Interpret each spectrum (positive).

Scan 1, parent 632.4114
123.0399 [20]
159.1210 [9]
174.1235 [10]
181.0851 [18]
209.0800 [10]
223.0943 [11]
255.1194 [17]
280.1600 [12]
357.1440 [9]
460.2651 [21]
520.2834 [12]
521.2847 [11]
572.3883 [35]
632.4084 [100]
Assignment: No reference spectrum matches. No confident formula. Losses from the precursor: C2H4O2 to 572.3883. RT 532 s.

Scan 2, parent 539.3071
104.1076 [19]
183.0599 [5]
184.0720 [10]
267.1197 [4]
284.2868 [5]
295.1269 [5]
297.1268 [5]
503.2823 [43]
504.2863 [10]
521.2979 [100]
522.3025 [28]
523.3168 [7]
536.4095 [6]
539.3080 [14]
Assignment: Tentative composition C31H43N2O6+. A better scan would help confirm this. Confidence 0.76. RT 460 s.
Peak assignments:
  539.3080 = C31H43N2O6+ precursor
  521.2979 = C31H41N2O5+ loss of H2O
  295.1269 = C14H19N2O5+
  267.1197 = C14H19O5+
  183.0599 = C4H11N2O6+
  104.1076 = C5H14NO+

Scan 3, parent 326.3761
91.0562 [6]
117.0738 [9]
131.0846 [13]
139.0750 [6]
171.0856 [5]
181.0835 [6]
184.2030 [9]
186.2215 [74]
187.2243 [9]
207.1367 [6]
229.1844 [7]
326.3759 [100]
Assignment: [M]+ of C22H48N; a weak lead is Didecyl-dimethylammonium, CCCCCCCCCC[N+](C)(C)CCCCCCCCCC or something close to it. Class: Organonitrogen compounds. Confidence 0.56. RT 498 s.
Peak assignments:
  326.3759 = C22H48N+ precursor
  186.2215 = C12H28N+ loss of C10H20
Chance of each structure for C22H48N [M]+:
  0.56 Didecyl-dimethylammonium, CCCCCCCCCC[N+](C)(C)CCCCCCCCCC
  0.44 not listed

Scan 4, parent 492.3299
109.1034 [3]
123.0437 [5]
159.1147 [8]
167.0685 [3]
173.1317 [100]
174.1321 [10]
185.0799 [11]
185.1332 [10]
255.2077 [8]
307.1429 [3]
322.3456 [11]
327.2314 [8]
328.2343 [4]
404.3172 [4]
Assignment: Likely formula C28H42O6 ([M+NH4]+, ion C28H46NO6+). Class: Prenol lipids. Confidence 0.87. RT 494 s.
Peak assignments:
  327.2314 = C22H31O2+ loss of C6H15NO4
  255.2077 = C19H27+
  185.1332 = C14H17+
  185.0799 = C9H13O4+
  173.1317 = C13H17+
  159.1147 = C12H15+
  123.0437 = C7H7O2+
Chance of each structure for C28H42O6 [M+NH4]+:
  0.16 CC(=O)OCCOCCOCCOC(=O)C1(C)CCCC2(C)c3ccc(C(C)C)cc3CCC12 (in silico)
  0.84 not listed

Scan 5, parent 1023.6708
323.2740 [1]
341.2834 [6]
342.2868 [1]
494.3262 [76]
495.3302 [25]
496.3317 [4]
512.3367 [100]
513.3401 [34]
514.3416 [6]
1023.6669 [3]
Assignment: Tentative composition C62H91N2O10+. Confidence 0.90. RT 443 s.
Peak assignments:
  1023.6669 = C62H91N2O10+ precursor
  341.2834 = C24H37O+

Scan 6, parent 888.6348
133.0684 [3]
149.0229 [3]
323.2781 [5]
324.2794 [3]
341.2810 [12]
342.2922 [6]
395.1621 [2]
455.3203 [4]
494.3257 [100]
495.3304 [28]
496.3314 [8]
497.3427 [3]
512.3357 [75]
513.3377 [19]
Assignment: Tentative composition C50H86N3O10+. This ion alone may not settle the call. Confidence 0.72. RT 442 s.

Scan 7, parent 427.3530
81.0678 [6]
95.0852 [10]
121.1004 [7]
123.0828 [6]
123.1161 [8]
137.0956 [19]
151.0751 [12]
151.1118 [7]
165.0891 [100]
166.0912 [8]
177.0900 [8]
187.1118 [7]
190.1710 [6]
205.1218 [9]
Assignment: Tentative composition C29H47O2+. This ion alone may not settle the call. Confidence 0.69. RT 456 s.
Peak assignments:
  205.1218 = C13H17O2+
  187.1118 = C13H15O+
  177.0900 = C11H13O2+
  165.0891 = C10H13O2+
  151.1118 = C10H15O+
  151.0751 = C9H11O2+
  137.0956 = C9H13O+
  123.1161 = C9H15+
  121.1004 = C9H13+
  95.0852 = C7H11+

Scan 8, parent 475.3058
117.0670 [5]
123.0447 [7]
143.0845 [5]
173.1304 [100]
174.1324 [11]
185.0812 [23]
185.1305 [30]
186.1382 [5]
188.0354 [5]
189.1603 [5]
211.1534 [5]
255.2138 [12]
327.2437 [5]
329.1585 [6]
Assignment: Tentative composition C28H43O6+. A better scan would help confirm this. Confidence 0.81. RT 494 s.
Peak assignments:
  185.1305 = C14H17+
  185.0812 = C9H13O4+
  173.1304 = C13H17+
  143.0845 = C11H11+
  123.0447 = C7H7O2+
Chance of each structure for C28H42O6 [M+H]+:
  0.33 Ambruticin, CCC1OC(C(C)=CC(C)C=CC2C(C)C2C=CC2OC(CC(=O)O)CC(O)C2O)CC=C1C
  0.07 C=C1CC23CC1CCC2C1(C)CCC(OC(=O)CC)C(C)(COC(C)=O)C1CC3OC(=O)CC
  0.04 C=C1CCC2C3(C)COC(C)(C)OC3CCC2(C)C1CC=C1C(=O)OCC1OC(=O)CCCC
  0.56 not listed

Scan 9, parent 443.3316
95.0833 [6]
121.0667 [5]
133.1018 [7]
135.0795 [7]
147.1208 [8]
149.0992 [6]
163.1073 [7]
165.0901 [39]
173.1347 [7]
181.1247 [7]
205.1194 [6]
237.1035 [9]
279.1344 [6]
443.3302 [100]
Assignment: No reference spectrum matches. No confident formula. RT 466 s.

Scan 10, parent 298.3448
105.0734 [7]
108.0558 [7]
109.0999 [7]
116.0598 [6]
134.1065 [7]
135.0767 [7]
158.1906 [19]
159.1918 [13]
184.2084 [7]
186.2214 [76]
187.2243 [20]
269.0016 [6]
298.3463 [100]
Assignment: Composition C20H44N+; not identified further. Class: Organonitrogen compounds. A better scan would help confirm this. Confidence 0.93. RT 446 s.
Peak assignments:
  298.3463 = C20H44N+ precursor
  186.2214 = C12H28N+ loss of C8H16
  158.1906 = C10H24N+ loss of C10H20

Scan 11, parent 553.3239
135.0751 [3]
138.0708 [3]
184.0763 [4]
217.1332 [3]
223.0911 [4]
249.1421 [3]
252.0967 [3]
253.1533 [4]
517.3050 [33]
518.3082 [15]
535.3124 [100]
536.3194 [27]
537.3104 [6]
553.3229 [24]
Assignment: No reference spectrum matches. Tentative formulas, best first: C32H45N2O6+, score 0.69. Under C32H45N2O6+: fragment formulas: 535.3124 C32H43N2O5+, 517.3050 C32H41N2O4+, 223.0911 C7H15N2O6+. Losses from the precursor: H2O to 535.3124, 2 H2O to 517.3050. RT 482 s.

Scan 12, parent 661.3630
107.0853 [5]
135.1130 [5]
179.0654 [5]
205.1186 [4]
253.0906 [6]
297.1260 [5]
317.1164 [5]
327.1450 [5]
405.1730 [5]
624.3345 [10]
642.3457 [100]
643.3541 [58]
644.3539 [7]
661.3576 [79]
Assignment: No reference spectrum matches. Tentative formulas, best first: C35H53N2O10+, score 0.35; C42H49N2O5+, score 0.33. Losses from the precursor: H2O to 643.3541. By mass alone: 107.0853 C8H11+. RT 491 s.

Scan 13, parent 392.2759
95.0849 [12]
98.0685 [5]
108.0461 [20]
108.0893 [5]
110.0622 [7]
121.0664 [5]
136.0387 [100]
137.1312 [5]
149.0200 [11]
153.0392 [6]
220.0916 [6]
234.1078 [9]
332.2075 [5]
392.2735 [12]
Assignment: Tentative composition C23H38NO4+. Confidence 0.74. RT 516 s.
Peak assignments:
  392.2735 = C23H38NO4+ precursor
  137.1312 = C10H17+
  136.0387 = C7H6NO2+
  95.0849 = C7H11+

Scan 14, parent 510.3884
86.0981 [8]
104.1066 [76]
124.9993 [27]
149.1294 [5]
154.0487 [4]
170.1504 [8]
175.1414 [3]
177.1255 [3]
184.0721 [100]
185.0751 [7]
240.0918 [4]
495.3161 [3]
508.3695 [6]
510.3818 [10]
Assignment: Likely the lipid LPC O-18:0 (C26H56NO6P, [M+H]+). Confidence 0.74. RT 454 s.
Peak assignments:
  184.0721 = C5H15NO4P+
  124.9993 = C2H6O4P+
  104.1066 = C5H14NO+

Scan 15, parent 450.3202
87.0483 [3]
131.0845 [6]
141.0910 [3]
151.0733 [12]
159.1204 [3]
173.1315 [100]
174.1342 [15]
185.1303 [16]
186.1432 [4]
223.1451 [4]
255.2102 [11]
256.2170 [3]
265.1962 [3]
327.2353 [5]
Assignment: Likely CC(C)c1ccc2c(c1)CCC1C(C)(C(=O)OCCOCCOCCO)CCCC21C (C26H40O5, [M+NH4]+). Class: Prenol lipids. Confidence 0.70. RT 448 s.
Peak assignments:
  255.2102 = C19H27+ (piece *C1(C)CCCC2(C)c3ccc(C(C)C)cc3CCC12)
  185.1303 = C14H17+
  173.1315 = C13H17+
  151.0733 = C9H11O2+
  131.0845 = C10H11+
Chance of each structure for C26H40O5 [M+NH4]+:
  0.70 CC(C)c1ccc2c(c1)CCC1C(C)(C(=O)OCCOCCOCCO)CCCC21C
  0.30 not listed

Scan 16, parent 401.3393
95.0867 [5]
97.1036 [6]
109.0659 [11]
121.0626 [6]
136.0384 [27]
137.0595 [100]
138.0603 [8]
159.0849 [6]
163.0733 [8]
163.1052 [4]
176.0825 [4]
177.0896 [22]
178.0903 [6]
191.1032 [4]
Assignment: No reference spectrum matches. Tentative formulas, best first: C27H45O2+, score 0.39. RT 526 s.

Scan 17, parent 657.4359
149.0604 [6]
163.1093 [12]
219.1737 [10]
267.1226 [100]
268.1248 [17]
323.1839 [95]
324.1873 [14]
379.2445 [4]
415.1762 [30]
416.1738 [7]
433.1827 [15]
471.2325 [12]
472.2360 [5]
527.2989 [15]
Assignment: Tentatively CC(C)(C)c1cc(CCC(=O)OCC(CO)(CO)COC(=O)CCc2cc(C(C)(C)C)c(O)c(C(C)(C)C)c2)cc(C(C)(C)C)c1O (C39H60O8, [M+H]+). Class: Benzene and substituted derivatives. Confidence 0.64. RT 506 s.
Peak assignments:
  527.2989 = C31H43O7+ loss of C8H18O
  471.2325 = C27H35O7+ loss of C12H26O
  433.1827 = C23H29O8+
  415.1762 = C23H27O7+
  379.2445 = C22H35O5+
  323.1839 = C18H27O5+
  267.1226 = C14H19O5+
  219.1737 = C15H23O+
  149.0604 = C9H9O2+
Chance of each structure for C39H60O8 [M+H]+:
  0.64 CC(C)(C)c1cc(CCC(=O)OCC(CO)(CO)COC(=O)CCc2cc(C(C)(C)C)c(O)c(C(C)(C)C)c2)cc(C(C)(C)C)c1O
  0.07 CC(C)(C)c1cc(CCC(=O)OCC(C)(COC(=O)CCc2cc(C(C)(C)C)c(O)c(C(C)(C)C)c2)C(O)O)cc(C(C)(C)C)c1O
  0.29 not listed

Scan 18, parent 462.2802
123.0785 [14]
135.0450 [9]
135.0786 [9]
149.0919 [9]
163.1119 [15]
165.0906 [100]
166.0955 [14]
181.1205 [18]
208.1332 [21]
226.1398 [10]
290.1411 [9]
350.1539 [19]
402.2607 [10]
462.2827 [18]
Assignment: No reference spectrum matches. No confident formula. Losses from the precursor: C2H4O2 to 402.2607. By mass alone: 163.1119 C11H15O+. RT 466 s.

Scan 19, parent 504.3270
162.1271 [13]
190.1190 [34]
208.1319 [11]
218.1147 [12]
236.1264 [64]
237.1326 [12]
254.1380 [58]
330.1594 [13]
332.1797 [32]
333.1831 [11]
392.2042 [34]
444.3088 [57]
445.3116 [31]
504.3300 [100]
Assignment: Tentative composition C27H47NNaO6+. Confidence 0.61. RT 522 s.
Peak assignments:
  504.3300 = C27H47NNaO6+ precursor
  392.2042 = C19H31NNaO6+ loss of C8H16
  332.1797 = C17H27NNaO4+ loss of C10H20O2
  254.1380 = C13H20NO4+
  208.1319 = C12H18NO2+
  190.1190 = C10H17NNaO+
  162.1271 = C11H16N+

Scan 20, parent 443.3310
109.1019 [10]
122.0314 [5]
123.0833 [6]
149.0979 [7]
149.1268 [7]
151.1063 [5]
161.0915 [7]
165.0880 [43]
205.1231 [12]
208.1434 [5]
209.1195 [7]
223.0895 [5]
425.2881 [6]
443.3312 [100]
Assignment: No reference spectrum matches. No confident formula. By mass alone: 151.1063 C5H15N2O3+, 149.1268 C6H17N2O2+, 109.1019 C8H13+. RT 465 s.

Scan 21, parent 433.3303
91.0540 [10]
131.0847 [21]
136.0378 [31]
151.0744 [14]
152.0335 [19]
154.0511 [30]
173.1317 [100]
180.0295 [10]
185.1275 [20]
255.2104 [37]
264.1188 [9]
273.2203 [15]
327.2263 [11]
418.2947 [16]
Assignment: Tentative composition C27H45O4+. Confidence 0.72. RT 447 s.
Peak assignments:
  273.2203 = C19H29O+ loss of C8H16O3
  255.2104 = C19H27+ loss of C8H18O4
  173.1317 = C13H17+
  151.0744 = C9H11O2+
  131.0847 = C10H11+
  91.0540 = C7H7+
Chance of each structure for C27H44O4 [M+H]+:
  0.23 Calcitetrol, C=C1C(=CC=C2CCCC3(C)C2CCC3C(C)CCC(O)C(C)(C)O)CC(O)CC1O
  0.04 CC1COC(C2(O)OC3CC4C5CCC6CC(O)CCC6(C)C5CCC4(C)C3C2C)C1
  0.73 not listed

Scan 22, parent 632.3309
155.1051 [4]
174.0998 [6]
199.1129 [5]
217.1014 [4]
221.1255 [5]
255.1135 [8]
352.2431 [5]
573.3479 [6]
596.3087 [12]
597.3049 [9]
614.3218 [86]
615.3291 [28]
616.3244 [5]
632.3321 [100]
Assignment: Tentative composition C36H46N3O7+. A better scan would help confirm this. Confidence 0.75. RT 454 s.
Peak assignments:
  632.3321 = C36H46N3O7+ precursor
  614.3218 = C36H44N3O6+ loss of H2O
  596.3087 = C36H42N3O5+ loss of 2 H2O
  352.2431 = C15H34N3O6+
  221.1255 = C12H17N2O2+
  217.1014 = C17H13+
  155.1051 = C9H15O2+

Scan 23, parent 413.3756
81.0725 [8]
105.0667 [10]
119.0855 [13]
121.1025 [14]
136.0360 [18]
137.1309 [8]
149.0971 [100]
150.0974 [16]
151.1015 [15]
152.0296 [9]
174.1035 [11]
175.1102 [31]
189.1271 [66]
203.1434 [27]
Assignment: Tentative composition C29H49O+. RT 500 s.

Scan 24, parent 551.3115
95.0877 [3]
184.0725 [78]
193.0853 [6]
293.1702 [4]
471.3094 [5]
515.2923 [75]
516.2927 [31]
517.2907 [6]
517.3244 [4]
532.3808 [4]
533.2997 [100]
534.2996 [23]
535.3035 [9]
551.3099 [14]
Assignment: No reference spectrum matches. Tentative formulas, best first: C32H43N2O6+, score 0.26. Losses from the precursor: H2O to 533.2997, 2 H2O to 515.2923. RT 448 s.

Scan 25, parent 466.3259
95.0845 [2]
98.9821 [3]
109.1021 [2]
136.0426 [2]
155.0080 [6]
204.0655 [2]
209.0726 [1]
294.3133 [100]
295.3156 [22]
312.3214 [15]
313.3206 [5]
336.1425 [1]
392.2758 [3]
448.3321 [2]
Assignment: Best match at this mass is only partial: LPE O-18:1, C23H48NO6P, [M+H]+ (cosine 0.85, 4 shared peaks). No confident formula. RT 450 s.

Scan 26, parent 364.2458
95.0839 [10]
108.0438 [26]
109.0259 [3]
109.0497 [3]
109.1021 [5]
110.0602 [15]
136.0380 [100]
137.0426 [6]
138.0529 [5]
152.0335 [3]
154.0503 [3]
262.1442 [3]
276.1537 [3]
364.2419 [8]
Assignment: Likely 2-hydroxy-5-(tetradecanoylamino)benzoic acid, CCCCCCCCCCCCCC(=O)Nc1ccc(O)c(C(=O)O)c1 or a close isomer (C21H33NO4, [M+H]+). Class: Benzene and substituted derivatives. Confidence 0.74. RT 477 s.
Peak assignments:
  138.0529 = C7H8NO2+
  136.0380 = C7H6NO2+
  110.0602 = C6H8NO+
  108.0438 = C6H6NO+
  95.0839 = C7H11+
Chance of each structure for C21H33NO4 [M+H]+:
  0.74 2-hydroxy-5-(tetradecanoylamino)benzoic acid, CCCCCCCCCCCCCC(=O)Nc1ccc(O)c(C(=O)O)c1
  0.26 not listed

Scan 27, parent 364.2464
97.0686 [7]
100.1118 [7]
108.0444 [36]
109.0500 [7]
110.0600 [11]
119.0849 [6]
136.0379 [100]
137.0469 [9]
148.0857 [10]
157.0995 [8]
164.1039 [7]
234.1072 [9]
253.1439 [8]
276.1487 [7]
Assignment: Tentative composition C21H34NO4+. Confidence 0.83. RT 475 s.
Peak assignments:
  253.1439 = C14H21O4+ loss of C7H13N
  157.0995 = C12H13+
  136.0379 = C7H6NO2+
  119.0849 = C9H11+
  110.0600 = C6H8NO+
  108.0444 = C6H6NO+
  100.1118 = C6H14N+
Chance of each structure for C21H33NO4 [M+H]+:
  0.07 Anthocidin B, CCCCCCCCCCCCOC(=O)c1cc(O)ccc1NC(C)=O
  0.06 Anthocidin A, CC(=O)Nc1ccc(O)cc1C(=O)OCCCCCCCCCC(C)C
  0.87 not listed

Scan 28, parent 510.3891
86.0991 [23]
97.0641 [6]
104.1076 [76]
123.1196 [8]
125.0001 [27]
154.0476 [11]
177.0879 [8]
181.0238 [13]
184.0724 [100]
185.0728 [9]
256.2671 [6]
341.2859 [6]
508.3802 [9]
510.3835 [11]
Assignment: Likely formula C26H56NO6P ([M+H]+, ion C26H57NO6P+). Class: Glycerophospholipids. Confidence 0.79. RT 458 s.
Peak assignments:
  184.0724 = C5H15NO4P+
  181.0238 = C5H10O5P+
  125.0001 = C2H6O4P+
  104.1076 = C5H14NO+
  97.0641 = C6H9O+

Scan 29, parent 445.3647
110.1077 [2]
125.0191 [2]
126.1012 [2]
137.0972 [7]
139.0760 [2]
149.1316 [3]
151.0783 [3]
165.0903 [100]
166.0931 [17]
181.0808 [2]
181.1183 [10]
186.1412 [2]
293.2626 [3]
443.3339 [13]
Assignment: Likely formula C29H48O3 ([M+H]+, ion C29H49O3+). Class: Prenol lipids. A better scan would help confirm this. Confidence 0.79. RT 460 s.
Peak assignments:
  165.0903 = C10H13O2+
Chance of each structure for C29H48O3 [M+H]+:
  0.07 Cc1c(C)c2c(c(C)c1O)CCC(C)(CCCC(C)CCCC(C)CCCC(C)C=O)O2 (in silico)
  0.04 Cc1c(C)c2c(c(C)c1O)CC(=O)C(C)(CCCC(C)CCCC(C)CCCC(C)C)O2
  0.03 Cc1c(C)c2c(c(C)c1O)CCC(C)(CCCC(C)CCCC(C)CCCC1(C)CO1)O2 (in silico)
  0.86 not listed

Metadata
Mass spectrometer: maXis
Study design: Fecal sample LC-MS/MS data from patients with varying inflammatory bowel disease severity.
Run details: run type: blank
Study: IBD Severity
Accession: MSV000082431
